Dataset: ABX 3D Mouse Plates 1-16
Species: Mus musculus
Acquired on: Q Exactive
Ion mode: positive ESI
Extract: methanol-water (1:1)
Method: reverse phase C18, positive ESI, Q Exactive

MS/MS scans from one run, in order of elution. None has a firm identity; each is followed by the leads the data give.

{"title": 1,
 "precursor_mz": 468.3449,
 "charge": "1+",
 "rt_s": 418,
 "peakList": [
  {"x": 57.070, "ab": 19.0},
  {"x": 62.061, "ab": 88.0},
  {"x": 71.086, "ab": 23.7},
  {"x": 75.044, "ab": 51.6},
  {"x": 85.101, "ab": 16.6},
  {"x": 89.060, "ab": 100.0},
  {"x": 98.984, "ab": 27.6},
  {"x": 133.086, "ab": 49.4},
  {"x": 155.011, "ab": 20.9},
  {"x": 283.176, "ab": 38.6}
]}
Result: Tentatively the lipid LPE O-18:0 (C23H50NO6P, [M+H]+). (p = 0.58).
Peak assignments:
- 57.070 C4H9+
- 62.061 C2H8NO+
- 71.086 C5H11+
- 75.044 C3H7O2+
- 85.101 C6H13+
- 98.984 H4O4P+
- 155.011 C3H8O5P+

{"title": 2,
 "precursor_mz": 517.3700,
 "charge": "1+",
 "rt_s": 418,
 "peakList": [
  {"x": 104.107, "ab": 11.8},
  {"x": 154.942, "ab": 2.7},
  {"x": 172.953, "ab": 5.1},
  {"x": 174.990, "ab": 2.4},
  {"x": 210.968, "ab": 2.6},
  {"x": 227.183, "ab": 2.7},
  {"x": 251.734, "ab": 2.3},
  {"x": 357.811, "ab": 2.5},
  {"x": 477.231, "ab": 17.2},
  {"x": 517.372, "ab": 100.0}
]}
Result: Best ion formula, uncertain: C26H54NaO8+. This ion alone may not settle the call.

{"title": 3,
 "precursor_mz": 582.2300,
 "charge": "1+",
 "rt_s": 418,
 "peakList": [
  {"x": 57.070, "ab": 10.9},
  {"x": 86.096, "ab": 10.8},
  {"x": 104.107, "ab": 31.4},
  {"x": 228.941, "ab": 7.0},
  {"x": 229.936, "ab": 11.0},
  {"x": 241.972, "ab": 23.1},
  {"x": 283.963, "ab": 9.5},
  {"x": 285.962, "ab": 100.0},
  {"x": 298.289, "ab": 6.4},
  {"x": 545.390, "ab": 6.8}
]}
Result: Small ions: 104.107 C5H14NO+, 86.096 C5H12N+, 57.070 C4H9+. Often a marker: 104.107 (choline); isomers are possible. No confident formula. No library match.

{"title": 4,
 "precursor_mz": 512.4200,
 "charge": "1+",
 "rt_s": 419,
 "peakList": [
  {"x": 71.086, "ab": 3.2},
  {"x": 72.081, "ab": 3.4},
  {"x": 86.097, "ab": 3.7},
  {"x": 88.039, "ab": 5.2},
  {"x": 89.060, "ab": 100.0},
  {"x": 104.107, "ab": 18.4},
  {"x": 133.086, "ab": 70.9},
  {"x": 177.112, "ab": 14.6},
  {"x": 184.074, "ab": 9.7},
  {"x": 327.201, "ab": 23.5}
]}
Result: Small ions: 133.086 C6H13O3+, 104.107 C5H14NO+, 89.060 C4H9O2+, 88.039 C3H6NO2+. Often a marker: 133.086 (polyethylene glycol unit), 104.107 (choline), 89.060 (polyethylene glycol unit); isomers are possible. No confident formula. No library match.

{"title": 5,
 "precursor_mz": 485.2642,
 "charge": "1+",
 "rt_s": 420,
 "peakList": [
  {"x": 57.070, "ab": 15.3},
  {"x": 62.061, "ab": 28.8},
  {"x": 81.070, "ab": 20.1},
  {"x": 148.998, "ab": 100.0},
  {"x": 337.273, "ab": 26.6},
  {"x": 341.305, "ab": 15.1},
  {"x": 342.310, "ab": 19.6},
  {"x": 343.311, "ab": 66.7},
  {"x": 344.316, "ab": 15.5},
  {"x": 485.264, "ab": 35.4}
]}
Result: Tentatively CCCCCC=CCC=CCCCCCCCC(=O)OCC(O)COP(=O)(O)OCC or a related isomer (C23H43O7P, [M+Na]+). (p = 0.50).
Chance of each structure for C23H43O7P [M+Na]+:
- CCCCCC=CCC=CCCCCCCCC(=O)OCC(O)COP(=O)(O)OCC, p=0.18
- CCCCCC=CCC=CCCCCCCCC(=O)OCC(O)COP(=O)(OC)OC (in silico), p=0.08
- none of these, p=0.74
Peak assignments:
- 57.070 C4H9+
- 81.070 C6H9+
- 148.998 C2H7NaO4P+
- 341.305 C21H41O3+
- 485.264 C23H43NaO7P+ (precursor)

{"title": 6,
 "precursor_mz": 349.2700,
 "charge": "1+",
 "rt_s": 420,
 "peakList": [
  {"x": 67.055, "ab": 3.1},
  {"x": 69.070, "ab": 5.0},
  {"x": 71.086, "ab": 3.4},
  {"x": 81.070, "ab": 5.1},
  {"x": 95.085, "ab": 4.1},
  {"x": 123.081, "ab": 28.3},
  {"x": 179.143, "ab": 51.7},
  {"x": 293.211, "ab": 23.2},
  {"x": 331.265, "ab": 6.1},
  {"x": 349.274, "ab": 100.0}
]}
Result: Small ions: 123.081 C8H11O+, 95.085 C7H11+, 81.070 C6H9+, 71.086 C5H11+, 69.070 C5H9+, 67.055 C5H7+. No confident formula. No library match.

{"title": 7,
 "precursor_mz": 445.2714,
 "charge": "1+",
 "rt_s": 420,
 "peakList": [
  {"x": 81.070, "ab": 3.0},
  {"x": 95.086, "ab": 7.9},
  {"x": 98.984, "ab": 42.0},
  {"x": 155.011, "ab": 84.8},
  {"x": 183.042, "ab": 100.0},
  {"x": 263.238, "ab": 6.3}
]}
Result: Candidate ion formulas, none certain: C23H42O6P+ (89% of fragment height); C25H42KO4+ (86% of fragment height). Top candidate: [M+H]+ of C23H41O6P. Under C23H42O6P+: fragment formulas: 263.238 C18H31O+, 183.042 C5H12O5P+, 155.011 C3H8O5P+, 98.984 H4O4P+, 95.086 C7H11+. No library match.

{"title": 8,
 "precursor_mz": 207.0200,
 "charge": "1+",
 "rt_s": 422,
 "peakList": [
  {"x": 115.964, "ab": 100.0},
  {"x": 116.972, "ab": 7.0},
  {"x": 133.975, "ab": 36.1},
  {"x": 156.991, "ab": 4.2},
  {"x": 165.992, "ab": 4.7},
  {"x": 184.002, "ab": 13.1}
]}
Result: Reads as inorganic or metal-containing ion. This scan alone may not settle the call. (p = 0.78)

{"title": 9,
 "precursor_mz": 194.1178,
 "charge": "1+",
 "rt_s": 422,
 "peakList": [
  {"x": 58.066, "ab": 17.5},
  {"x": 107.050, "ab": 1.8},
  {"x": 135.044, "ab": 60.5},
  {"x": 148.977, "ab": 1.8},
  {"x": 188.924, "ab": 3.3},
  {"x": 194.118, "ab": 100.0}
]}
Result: Tentatively (4-carboxyphenyl)methyl-trimethylazanium, C[N+](C)(C)Cc1ccc(C(=O)O)cc1 (C11H16NO2, [M]+). (p = 0.57).
Chance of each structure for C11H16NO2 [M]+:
- (4-carboxyphenyl)methyl-trimethylazanium, C[N+](C)(C)Cc1ccc(C(=O)O)cc1, p=0.57
- (3-carboxyphenyl)methyl-trimethylazanium, C[N+](C)(C)Cc1cccc(C(=O)O)c1, p=0.06
- none of these, p=0.37
Peak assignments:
- 58.066 C3H8N+
- 135.044 C8H7O2+
- 194.118 C11H16NO2+ (precursor)

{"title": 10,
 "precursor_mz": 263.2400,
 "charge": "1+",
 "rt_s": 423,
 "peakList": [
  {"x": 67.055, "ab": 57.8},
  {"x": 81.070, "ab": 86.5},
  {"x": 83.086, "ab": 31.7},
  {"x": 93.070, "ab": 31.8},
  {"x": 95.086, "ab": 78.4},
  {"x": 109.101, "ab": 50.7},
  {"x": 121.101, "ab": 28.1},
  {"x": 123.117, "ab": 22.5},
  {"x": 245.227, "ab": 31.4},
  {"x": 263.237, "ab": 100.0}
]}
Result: Best ion formula, uncertain: C18H31O+. (p = 0.80).
Peak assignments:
- 67.055 C5H7+
- 81.070 C6H9+
- 83.086 C6H11+
- 93.070 C7H9+
- 95.086 C7H11+
- 109.101 C8H13+
- 121.101 C9H13+
- 123.117 C9H15+
- 245.227 C18H29+
- 263.237 C18H31O+ (precursor)

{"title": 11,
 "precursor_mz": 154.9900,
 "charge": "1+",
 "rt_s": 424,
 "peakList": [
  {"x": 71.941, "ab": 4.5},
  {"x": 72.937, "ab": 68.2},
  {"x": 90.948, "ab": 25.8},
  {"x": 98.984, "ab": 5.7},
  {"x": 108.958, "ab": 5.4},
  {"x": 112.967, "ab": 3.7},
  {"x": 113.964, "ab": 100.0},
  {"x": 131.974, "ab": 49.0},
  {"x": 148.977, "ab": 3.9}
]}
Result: Reads as inorganic or metal-containing ion. (p = 0.80)

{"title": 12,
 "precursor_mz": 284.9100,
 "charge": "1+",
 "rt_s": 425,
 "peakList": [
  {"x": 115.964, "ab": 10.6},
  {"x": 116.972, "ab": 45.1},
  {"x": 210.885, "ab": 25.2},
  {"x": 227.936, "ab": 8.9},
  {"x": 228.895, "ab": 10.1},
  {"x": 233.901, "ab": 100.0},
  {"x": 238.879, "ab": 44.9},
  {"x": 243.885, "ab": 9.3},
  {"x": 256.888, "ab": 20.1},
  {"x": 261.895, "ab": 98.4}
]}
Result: Reads as inorganic or metal-containing ion. (p = 0.80)

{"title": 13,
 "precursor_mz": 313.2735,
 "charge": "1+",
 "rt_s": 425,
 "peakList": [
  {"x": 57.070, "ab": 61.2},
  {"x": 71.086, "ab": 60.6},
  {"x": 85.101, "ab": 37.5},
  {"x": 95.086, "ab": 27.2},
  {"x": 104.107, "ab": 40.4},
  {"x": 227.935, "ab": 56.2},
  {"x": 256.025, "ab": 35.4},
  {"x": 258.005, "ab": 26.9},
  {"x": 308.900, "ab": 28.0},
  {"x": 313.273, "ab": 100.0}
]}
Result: Small ions: 104.107 C5H14NO+, 95.086 C7H11+, 85.101 C6H13+, 71.086 C5H11+, 57.070 C4H9+. Often a marker: 104.107 (choline); isomers are possible. No confident formula. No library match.

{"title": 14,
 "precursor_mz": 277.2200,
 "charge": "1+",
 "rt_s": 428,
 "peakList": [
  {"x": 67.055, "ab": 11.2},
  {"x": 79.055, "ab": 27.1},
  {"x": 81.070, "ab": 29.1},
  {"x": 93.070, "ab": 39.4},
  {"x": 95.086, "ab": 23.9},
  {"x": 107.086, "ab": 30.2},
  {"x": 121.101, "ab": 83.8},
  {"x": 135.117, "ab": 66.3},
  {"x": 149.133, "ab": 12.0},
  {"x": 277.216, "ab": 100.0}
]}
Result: Small ions: 67.055 C5H7+. Candidate ion formulas, none certain: C15H33O2S+ (90% of fragment height). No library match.

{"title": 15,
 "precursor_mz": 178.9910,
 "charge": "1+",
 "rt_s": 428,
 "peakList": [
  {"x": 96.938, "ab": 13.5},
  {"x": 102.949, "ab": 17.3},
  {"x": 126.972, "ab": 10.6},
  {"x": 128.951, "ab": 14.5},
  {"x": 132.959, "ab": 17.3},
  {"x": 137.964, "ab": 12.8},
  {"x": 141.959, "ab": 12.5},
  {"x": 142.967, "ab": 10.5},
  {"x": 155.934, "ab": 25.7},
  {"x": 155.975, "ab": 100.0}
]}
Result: Reads as inorganic or metal-containing ion. (p = 0.80)

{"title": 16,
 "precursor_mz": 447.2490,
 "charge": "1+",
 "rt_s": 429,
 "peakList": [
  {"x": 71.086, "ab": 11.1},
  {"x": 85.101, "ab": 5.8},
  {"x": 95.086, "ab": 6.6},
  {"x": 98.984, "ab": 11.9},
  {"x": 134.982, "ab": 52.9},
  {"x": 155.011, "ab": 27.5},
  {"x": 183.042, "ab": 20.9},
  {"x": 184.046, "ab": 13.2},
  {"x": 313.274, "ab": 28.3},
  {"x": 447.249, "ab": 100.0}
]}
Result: Tentatively CCCCCCCCCCCCCCCC(=O)OCC(O)COP(=O)(O)OC or a related isomer (C20H41O7P, [M+Na]+). Likely class: Glycerophospholipids. (p = 0.60).
Chance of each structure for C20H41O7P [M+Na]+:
- CCCCCCCCCCCCCCCC(=O)OCC(O)COP(=O)(O)OC, p=0.60
- CCCCCCCCCCCCCCC(=O)OCC(COP(=O)(O)OC)OC (in silico), p=0.03
- none of these, p=0.37
Peak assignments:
- 71.086 C5H11+
- 85.101 C6H13+
- 95.086 C7H11+
- 134.982 CH5NaO4P+
- 313.274 C19H37O3+
- 447.249 C20H41NaO7P+ (precursor)

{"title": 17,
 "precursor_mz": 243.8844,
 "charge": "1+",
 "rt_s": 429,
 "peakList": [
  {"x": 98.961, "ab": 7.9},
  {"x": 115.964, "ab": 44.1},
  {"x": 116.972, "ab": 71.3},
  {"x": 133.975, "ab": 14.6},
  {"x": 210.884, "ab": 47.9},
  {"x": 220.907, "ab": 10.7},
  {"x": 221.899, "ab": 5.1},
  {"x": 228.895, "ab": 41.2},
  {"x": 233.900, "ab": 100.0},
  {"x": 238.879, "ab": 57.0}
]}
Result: Reads as inorganic or metal-containing ion. (p = 0.80)

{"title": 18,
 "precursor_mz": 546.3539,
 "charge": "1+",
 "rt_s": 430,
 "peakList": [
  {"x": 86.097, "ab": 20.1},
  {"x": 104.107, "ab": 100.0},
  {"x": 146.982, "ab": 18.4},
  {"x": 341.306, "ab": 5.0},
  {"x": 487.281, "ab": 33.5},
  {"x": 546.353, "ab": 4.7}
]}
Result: Ion C26H54NNaO7P+, likely [M+Na]+ of C26H54NO7P; structure open. Likely class: Glycerophospholipids. (p = 0.98).
Peak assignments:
- 86.097 C5H12N+
- 104.107 C5H14NO+
- 146.982 C2H5NaO4P+
- 341.306 C21H41O3+
- 487.281 C23H45NaO7P+
- 546.353 C26H54NNaO7P+ (precursor)

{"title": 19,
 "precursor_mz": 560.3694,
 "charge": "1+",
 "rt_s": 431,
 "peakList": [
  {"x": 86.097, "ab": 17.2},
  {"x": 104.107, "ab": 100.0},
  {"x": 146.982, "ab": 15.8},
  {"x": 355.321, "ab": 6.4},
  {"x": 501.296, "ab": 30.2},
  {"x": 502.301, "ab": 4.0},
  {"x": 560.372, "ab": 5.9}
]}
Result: Likely the lipid LPC 19:0 (C27H56NO7P, [M+Na]+). (p = 0.89).
Peak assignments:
- 86.097 C5H12N+
- 104.107 C5H14NO+
- 146.982 C2H5NaO4P+
- 355.321 C22H43O3+
- 501.296 C24H47NaO7P+
- 560.372 C27H56NNaO7P+ (precursor)

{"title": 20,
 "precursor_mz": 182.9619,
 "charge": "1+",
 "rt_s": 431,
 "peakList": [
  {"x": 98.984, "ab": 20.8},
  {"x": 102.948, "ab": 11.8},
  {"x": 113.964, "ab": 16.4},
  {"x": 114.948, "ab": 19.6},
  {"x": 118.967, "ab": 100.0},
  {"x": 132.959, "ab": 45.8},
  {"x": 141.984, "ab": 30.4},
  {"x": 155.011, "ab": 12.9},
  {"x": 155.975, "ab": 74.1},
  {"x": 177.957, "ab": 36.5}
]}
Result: Reads as inorganic or metal-containing ion. (p = 0.80)

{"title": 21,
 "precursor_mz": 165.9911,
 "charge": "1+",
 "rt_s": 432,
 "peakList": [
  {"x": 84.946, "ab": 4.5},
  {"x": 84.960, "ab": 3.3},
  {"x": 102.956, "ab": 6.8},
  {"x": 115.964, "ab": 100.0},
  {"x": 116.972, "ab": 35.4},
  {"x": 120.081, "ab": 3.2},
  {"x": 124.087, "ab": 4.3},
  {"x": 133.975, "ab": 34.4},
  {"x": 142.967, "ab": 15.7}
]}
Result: Reads as inorganic or metal-containing ion. (p = 0.80)

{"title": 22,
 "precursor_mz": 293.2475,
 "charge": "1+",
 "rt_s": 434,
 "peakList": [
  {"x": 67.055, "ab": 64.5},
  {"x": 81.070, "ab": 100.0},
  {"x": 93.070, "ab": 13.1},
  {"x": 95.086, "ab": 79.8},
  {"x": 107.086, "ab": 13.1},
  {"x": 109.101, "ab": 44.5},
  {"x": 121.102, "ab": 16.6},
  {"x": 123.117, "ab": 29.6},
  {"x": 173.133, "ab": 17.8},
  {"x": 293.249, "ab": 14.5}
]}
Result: Tentatively the lipid FA 18:3 methyl ester (C19H32O2, [M+H]+). (p = 0.53).
Peak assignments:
- 67.055 C5H7+
- 81.070 C6H9+
- 93.070 C7H9+
- 95.086 C7H11+
- 107.086 C8H11+
- 109.101 C8H13+
- 121.102 C9H13+
- 123.117 C9H15+
- 293.249 C19H33O2+ (precursor)

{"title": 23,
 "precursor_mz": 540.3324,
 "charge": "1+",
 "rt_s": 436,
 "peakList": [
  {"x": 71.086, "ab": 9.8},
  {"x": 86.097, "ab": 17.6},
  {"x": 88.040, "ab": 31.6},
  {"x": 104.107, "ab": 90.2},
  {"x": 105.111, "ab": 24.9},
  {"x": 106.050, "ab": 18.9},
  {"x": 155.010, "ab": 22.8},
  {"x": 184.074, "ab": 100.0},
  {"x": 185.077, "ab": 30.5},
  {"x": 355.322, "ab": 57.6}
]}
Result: Tentatively the lipid LPS 19:0 (C25H50NO9P, [M+H]+). (p = 0.68).
Peak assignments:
- 71.086 C5H11+
- 86.097 C5H12N+
- 88.040 C3H6NO2+
- 104.107 C5H14NO+
- 106.050 C3H8NO3+
- 155.010 C3H8O5P+
- 184.074 C5H15NO4P+
- 355.322 C22H43O3+

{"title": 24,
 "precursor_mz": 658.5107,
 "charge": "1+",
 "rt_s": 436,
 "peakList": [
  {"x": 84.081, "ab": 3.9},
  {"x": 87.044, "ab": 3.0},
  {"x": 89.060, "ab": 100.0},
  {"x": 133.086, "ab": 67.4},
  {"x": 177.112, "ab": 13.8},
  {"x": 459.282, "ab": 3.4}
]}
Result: Ion C33H72NO11+, likely [M+NH4]+ of C33H68O11; structure open. Likely class: Organooxygen compounds. (p = 0.77).
Chance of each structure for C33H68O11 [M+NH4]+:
- C13-Alcohol-10-ethoxylate, CCCCCCCCCCCCCOCCOCCOCCOCCOCCOCCOCCOCCOCCOCCO, p=0.23
- CCCCCCCCCCCC(C)OCCOCCOCCOCCOCCOCCOCCOCCOCCOCCO, p=0.20
- CC(C)CCCCCCCCCCOCCOCCOCCOCCOCCOCCOCCOCCOCCOCCO, p=0.05
- none of these, p=0.52
Peak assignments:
- 89.060 C4H9O2+
- 133.086 C6H13O3+
- 177.112 C8H17O4+

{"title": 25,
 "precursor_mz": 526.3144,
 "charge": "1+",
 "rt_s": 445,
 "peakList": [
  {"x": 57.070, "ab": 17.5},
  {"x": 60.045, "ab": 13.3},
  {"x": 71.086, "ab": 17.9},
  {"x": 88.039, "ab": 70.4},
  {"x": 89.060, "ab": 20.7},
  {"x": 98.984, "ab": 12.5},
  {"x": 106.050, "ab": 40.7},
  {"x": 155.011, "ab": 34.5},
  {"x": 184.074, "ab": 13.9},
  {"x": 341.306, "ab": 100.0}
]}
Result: Tentatively the lipid LPS 18:0 (C24H48NO9P, [M+H]+). (p = 0.92).
Peak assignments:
- 57.070 C4H9+
- 60.045 C2H6NO+
- 71.086 C5H11+
- 88.039 C3H6NO2+
- 89.060 C4H9O2+
- 98.984 H4O4P+
- 106.050 C3H8NO3+
- 155.011 C3H8O5P+
- 184.074 C5H15NO4P+
- 341.306 C21H41O3+

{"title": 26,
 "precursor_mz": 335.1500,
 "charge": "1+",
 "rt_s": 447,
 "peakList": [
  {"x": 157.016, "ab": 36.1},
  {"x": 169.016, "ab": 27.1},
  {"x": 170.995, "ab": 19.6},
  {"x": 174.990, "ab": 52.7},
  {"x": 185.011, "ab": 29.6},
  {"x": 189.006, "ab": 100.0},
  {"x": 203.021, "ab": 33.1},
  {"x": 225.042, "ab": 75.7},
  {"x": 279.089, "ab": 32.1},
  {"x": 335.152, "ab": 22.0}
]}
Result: Reads as nickel adduct ion (NiC16H27N3O+). (p = 0.84)

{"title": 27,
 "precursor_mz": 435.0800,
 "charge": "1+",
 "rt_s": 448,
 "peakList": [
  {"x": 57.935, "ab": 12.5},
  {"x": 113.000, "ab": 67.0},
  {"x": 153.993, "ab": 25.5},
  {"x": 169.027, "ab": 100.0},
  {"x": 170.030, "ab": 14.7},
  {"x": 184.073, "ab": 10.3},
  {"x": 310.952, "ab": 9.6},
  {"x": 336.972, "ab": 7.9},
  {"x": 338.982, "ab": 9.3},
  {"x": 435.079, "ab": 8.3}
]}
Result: Candidate ion formulas, none certain: C15H20N2O11P+ (68% of fragment height). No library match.

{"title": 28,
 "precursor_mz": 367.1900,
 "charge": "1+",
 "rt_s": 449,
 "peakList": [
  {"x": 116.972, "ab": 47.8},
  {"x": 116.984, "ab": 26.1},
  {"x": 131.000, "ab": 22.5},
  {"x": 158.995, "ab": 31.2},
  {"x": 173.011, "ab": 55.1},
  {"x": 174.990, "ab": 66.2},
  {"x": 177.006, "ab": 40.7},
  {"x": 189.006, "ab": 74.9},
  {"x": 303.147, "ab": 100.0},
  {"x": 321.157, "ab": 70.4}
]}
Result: No confident formula. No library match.

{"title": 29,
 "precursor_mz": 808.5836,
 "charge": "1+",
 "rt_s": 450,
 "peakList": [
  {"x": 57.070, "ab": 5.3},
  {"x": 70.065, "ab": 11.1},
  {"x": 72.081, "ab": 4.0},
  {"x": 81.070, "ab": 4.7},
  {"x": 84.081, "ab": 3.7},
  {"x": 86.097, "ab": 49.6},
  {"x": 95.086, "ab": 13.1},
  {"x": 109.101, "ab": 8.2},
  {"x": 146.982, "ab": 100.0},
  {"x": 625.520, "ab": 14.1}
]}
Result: Tentatively the lipid PC 36:2 (C44H84NO8P, [M+Na]+). (p = 0.54).
Peak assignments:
- 57.070 C4H9+
- 70.065 C4H8N+
- 81.070 C6H9+
- 86.097 C5H12N+
- 95.086 C7H11+
- 109.101 C8H13+
- 146.982 C2H5NaO4P+

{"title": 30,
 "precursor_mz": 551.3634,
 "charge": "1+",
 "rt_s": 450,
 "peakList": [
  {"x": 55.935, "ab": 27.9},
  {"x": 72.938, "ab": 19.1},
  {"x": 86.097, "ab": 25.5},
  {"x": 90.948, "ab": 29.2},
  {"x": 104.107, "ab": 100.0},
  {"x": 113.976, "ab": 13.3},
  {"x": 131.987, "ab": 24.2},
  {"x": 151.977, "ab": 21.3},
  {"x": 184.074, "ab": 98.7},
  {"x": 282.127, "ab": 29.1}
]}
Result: Small ions: 104.107 C5H14NO+, 86.097 C5H12N+. Often a marker: 104.107 (choline); isomers are possible. No confident formula. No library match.

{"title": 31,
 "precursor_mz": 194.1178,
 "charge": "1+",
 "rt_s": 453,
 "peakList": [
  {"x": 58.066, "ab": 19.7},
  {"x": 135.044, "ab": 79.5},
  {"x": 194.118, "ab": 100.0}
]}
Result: Tentatively (4-carboxyphenyl)methyl-trimethylazanium, C[N+](C)(C)Cc1ccc(C(=O)O)cc1 (C11H16NO2, [M]+). (p = 0.58).
Chance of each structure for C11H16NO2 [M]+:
- (4-carboxyphenyl)methyl-trimethylazanium, C[N+](C)(C)Cc1ccc(C(=O)O)cc1, p=0.58
- (3-carboxyphenyl)methyl-trimethylazanium, C[N+](C)(C)Cc1cccc(C(=O)O)c1, p=0.06
- none of these, p=0.36
Peak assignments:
- 58.066 C3H8N+
- 135.044 C8H7O2+
- 194.118 C11H16NO2+ (precursor)

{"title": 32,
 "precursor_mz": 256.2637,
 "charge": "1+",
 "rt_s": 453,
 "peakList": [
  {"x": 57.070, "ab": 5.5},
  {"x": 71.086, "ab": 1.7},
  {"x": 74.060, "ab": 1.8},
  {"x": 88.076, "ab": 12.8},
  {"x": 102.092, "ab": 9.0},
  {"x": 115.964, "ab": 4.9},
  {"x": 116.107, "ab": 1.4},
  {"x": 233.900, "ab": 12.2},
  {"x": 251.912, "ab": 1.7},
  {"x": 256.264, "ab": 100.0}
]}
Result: Likely Palmitamide, CCCCCCCCCCCCCCCC(N)=O or a close isomer (C16H33NO, [M+H]+). Likely class: Fatty Acyls. (p = 0.74).
Chance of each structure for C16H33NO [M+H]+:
- Palmitamide, CCCCCCCCCCCCCCCC(N)=O, p=0.74
- none of these, p=0.26
Peak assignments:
- 57.070 C4H9+
- 71.086 C5H11+
- 74.060 C3H8NO+
- 88.076 C4H10NO+
- 102.092 C5H12NO+
- 116.107 C6H14NO+
- 256.264 C16H34NO+ (precursor)

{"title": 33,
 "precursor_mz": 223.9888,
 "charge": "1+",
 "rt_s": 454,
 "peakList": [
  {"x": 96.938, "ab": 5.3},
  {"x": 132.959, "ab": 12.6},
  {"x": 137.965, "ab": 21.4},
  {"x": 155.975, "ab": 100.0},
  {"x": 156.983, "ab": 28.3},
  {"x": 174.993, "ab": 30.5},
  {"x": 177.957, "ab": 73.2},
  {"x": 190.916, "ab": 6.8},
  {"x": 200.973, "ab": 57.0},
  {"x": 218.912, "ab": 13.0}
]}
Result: Reads as inorganic or metal-containing ion. (p = 0.80)

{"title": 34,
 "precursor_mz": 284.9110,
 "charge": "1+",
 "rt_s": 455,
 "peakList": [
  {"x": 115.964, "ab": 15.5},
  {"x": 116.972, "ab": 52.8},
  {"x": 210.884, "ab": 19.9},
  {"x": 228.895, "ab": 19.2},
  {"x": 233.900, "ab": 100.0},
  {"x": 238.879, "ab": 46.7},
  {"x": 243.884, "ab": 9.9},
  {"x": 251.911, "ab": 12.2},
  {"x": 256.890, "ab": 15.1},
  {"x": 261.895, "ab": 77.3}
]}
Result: Reads as inorganic or metal-containing ion. (p = 0.80)
